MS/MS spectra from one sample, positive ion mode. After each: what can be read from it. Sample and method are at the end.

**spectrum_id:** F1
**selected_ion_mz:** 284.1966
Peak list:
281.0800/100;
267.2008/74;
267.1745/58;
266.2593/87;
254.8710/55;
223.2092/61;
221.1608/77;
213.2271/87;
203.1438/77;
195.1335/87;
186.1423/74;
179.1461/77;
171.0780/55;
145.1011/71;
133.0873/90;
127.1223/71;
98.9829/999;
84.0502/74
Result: Small ions: 145.1011 C11H13+, 127.1223 C7H15N2+. It comes off at 316 s.

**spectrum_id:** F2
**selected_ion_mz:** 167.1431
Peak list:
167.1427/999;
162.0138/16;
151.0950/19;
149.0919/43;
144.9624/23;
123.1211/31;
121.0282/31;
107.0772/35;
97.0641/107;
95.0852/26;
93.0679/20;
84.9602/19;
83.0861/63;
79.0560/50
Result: C11H19O+; most likely C11H18O as [M+H]+. No structure assigned. It comes off at 314 s.

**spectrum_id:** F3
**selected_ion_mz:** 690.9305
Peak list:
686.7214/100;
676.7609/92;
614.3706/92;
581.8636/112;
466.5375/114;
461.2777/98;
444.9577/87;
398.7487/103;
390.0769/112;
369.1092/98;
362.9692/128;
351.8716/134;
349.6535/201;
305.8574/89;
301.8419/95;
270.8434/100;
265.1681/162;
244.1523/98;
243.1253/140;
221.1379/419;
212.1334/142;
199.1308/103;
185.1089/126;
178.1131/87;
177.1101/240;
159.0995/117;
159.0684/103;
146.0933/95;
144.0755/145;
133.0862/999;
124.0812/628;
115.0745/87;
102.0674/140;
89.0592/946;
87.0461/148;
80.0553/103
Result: Small ions: 89.0592 C4H9O2+. It comes off at 278 s.

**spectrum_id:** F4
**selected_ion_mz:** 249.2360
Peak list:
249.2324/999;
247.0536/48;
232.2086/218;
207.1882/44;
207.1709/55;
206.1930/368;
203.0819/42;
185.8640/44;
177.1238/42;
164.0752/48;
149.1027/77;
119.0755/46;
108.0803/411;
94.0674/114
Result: Losses from the precursor: NH3 to 232.2086, C3H6 to 207.1882. It comes off at 292 s.

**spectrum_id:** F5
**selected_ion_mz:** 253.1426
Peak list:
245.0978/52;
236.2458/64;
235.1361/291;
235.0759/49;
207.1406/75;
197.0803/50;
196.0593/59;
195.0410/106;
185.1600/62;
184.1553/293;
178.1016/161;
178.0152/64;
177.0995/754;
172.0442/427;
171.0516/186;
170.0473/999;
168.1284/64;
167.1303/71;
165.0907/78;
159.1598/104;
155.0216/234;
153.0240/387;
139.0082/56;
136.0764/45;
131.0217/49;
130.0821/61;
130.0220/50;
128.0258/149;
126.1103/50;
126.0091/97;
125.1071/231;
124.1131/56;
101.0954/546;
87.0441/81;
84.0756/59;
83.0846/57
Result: Small ions: 165.0907 C10H13O2+, 159.1598 C7H19N4+, 125.1071 C7H13N2+, 101.0954 C6H13O+, 87.0441 C4H7O2+. It comes off at 299 s.

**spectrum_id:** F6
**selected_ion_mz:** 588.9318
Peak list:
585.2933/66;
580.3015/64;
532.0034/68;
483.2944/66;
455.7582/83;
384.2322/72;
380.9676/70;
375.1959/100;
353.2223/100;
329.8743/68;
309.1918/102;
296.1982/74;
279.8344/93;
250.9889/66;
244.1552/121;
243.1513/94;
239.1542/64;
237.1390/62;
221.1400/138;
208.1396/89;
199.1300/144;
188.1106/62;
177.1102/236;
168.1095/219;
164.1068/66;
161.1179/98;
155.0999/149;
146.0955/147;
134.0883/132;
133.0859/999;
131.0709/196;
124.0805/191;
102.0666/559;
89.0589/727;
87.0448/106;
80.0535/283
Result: Small ions: 164.1068 C10H14NO+, 133.0859 C6H13O3+. It comes off at 278 s.

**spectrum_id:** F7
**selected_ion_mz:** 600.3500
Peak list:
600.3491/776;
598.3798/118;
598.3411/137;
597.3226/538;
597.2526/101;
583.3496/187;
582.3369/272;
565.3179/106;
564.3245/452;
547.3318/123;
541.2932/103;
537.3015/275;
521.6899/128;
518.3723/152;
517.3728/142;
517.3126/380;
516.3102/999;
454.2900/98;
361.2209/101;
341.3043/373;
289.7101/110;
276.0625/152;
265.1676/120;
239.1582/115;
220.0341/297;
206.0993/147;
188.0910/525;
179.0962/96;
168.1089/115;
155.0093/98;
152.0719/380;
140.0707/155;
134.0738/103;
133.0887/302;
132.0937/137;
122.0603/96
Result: Losses from the precursor: H2O to 582.3369. Small ions: 140.0707 C7H10NO2+. It comes off at 356 s.

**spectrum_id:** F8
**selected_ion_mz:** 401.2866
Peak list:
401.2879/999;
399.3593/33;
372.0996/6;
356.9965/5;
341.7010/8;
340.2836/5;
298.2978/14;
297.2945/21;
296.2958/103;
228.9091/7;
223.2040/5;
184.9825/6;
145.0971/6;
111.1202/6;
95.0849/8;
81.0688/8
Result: Ion formula probably C20H42NaO6+. Another ion of the same compound would help confirm this. It comes off at 362 s.

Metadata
Species: Homo sapiens
Mass spectrometer: maXis
Preparation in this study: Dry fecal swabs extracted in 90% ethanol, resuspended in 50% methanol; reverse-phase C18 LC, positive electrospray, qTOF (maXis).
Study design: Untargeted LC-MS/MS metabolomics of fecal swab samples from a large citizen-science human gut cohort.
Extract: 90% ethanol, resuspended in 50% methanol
Material: feces
Study: AmericanGut3K dataset
Accession: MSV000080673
